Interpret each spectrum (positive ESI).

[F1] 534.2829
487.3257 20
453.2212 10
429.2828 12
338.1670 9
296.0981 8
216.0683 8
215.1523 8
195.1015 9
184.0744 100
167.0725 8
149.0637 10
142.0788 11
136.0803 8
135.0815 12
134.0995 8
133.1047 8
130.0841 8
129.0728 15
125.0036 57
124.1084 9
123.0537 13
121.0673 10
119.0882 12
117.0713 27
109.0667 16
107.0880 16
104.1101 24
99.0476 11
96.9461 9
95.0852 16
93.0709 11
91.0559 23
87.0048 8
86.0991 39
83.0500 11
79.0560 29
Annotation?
Low-mass fragments fit 135.0815 C9H11O+, 95.0852 C7H11+, 93.0709 C7H9+, 83.0500 C5H7O+. No formula scored well. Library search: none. RT 2.8 min.

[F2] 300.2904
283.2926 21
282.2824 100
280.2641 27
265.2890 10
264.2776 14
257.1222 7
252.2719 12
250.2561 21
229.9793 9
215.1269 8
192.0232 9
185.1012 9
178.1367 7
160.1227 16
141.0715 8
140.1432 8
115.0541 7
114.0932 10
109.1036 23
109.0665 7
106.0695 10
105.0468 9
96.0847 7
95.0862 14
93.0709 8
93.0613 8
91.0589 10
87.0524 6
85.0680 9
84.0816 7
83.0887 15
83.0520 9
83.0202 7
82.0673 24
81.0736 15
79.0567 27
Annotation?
The ion is C18H38NO2+. Some main peaks are unassigned, so the spectrum may be mixed. RT 2.8 min.

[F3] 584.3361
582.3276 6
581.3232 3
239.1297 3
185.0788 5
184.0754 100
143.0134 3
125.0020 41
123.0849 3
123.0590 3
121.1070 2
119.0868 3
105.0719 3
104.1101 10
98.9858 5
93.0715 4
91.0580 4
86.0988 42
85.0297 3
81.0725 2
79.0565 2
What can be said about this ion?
Probably PC 22:5, C30H50NO8P, as [M+H]+. A better scan would help confirm this. RT 2.8 min.

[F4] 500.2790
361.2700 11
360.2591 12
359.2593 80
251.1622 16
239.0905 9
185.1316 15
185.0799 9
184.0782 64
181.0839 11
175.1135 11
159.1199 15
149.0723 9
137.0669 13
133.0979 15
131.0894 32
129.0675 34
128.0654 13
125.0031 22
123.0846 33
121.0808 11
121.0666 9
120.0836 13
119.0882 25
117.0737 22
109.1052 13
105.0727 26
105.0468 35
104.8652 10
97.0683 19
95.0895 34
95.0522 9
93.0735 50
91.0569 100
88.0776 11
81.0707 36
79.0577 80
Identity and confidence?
Tentative composition C25H43NO7P+. A better scan would help confirm this. Some main peaks are unassigned, so the spectrum may be mixed. RT 2.8 min.

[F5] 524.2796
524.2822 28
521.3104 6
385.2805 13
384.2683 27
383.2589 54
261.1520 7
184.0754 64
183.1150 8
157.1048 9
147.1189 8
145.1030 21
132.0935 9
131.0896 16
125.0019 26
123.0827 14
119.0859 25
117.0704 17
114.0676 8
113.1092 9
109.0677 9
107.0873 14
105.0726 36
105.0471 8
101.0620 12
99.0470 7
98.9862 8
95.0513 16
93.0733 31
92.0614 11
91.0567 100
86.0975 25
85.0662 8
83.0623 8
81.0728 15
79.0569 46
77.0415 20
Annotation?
Precursor loses C2H8NO4P to 383.2589. Low-mass fragments fit 119.0859 C9H11+, 117.0704 C9H9+, 86.0975 C5H12N+. No formula scored well. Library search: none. RT 2.8 min.

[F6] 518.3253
518.3233 19 C26H49NO7P+ (precursor)
500.3169 4 C26H47NO6P+ (H2O lost)
258.1126 2
185.0787 9
184.0760 100
174.1333 2
159.1174 2
154.1011 3
143.0111 7 C2H8O5P+
142.0805 3
137.0461 3
136.0673 2
125.0021 40
123.0794 4
123.0568 2
107.0900 2
105.1112 3
105.0716 3
104.1099 25
98.9856 7
95.0879 3
95.0519 3
91.0577 4
86.0993 61
85.0319 3
84.0919 2
81.0722 8
What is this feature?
C26H49NO7P+; most likely C26H48NO7P as [M+H]+. No structure assigned. Class: Glycerophospholipids. A better scan would help confirm this. RT 2.8 min.

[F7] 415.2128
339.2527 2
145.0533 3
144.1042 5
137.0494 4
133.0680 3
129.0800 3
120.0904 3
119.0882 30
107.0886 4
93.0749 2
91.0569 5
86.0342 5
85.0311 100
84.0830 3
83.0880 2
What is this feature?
The ion is C24H31O6+. A better scan would help confirm this. Some main peaks are unassigned, so the spectrum may be mixed. RT 2.9 min.

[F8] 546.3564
546.3594 9 C28H53NO7P+ (precursor)
544.3409 4
485.2600 3
339.2917 4 C21H39O3+
185.0799 4
184.0757 100
146.9848 5 C4H4O4P+
143.0139 3
125.0023 37
104.1092 15
98.9868 7
93.0729 2
87.1026 4
86.0995 42
Identity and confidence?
Probably LPC 20:3, C28H52NO7P, as [M+H]+. RT 3.1 min.

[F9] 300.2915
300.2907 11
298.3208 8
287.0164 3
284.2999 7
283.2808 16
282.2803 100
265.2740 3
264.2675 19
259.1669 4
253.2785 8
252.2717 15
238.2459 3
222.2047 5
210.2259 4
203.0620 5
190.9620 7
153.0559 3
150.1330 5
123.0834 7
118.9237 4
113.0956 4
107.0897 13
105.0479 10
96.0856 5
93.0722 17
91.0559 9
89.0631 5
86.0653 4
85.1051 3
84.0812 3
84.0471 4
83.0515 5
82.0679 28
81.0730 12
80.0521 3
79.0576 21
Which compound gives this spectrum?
The ion is C18H38NO2+. Some main peaks are unassigned, so the spectrum may be mixed. RT 3.1 min.

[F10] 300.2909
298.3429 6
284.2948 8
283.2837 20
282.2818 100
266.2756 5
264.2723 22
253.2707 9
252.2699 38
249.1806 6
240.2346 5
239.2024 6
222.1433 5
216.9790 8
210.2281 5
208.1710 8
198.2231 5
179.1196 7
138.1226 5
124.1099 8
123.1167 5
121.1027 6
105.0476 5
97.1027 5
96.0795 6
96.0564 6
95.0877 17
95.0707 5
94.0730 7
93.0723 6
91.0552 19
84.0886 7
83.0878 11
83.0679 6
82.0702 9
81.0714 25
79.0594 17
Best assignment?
The ion is C18H38NO2+. RT 3.1 min.

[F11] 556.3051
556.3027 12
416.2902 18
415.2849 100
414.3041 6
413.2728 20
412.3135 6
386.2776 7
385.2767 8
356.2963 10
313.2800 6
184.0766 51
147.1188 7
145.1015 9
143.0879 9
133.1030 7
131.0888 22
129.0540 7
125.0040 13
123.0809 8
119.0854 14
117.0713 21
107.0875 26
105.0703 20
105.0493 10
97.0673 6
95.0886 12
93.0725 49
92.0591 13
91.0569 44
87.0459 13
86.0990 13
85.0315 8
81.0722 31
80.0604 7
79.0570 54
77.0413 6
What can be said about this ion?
Precursor loses C2H8NO4P to 415.2849. Low-mass fragments fit 145.1015 C11H13+, 123.0809 C8H11O+, 119.0854 C9H11+, 105.0703 C8H9+. No formula scored well. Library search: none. RT 3.1 min.

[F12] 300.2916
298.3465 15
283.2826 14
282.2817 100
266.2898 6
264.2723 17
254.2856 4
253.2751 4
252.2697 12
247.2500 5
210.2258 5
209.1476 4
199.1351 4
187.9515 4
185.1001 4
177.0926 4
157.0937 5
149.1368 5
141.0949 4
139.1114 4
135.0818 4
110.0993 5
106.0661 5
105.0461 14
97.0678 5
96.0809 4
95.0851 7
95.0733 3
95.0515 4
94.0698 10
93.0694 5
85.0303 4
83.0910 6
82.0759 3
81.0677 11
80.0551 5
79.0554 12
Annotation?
Tentative composition C18H38NO2+. RT 3.1 min.

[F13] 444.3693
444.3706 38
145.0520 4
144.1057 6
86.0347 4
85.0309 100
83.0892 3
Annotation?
Tentative composition C25H50NO5+. A better scan would help confirm this. Some main peaks are unassigned, so the spectrum may be mixed. RT 3.2 min.

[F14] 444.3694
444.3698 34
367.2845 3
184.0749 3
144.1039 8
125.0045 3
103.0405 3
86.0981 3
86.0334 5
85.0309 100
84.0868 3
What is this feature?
Tentative composition C25H50NO5+. A better scan would help confirm this. Some main peaks are unassigned, so the spectrum may be mixed. RT 3.2 min.

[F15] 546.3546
546.3574 35 C26H54NNaO7P+ (precursor)
544.3387 2
489.2885 4
488.2840 22
487.2805 96 C23H45NaO7P+ (C3H9N lost)
487.0872 2
443.2547 3
390.2802 4
364.2585 2
342.3127 2
341.3083 12 C24H39N+•
266.2866 2
185.0840 2
184.0763 100
176.9950 3
159.0688 3
155.0101 6
146.9832 16
143.0833 3
139.1135 3
125.0021 33
116.9945 3
112.0476 2
111.0492 5
105.1109 4
104.1099 65
98.9868 9
95.0879 6
93.0767 6
87.1008 4
86.0989 73
83.0869 4
81.0714 8
What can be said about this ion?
The ion is C26H54NNaO7P+. Class: Glycerophospholipids. A better scan would help confirm this. RT 3.3 min.

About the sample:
Sample origin: Mus musculus
Instrument: maXis
Preparation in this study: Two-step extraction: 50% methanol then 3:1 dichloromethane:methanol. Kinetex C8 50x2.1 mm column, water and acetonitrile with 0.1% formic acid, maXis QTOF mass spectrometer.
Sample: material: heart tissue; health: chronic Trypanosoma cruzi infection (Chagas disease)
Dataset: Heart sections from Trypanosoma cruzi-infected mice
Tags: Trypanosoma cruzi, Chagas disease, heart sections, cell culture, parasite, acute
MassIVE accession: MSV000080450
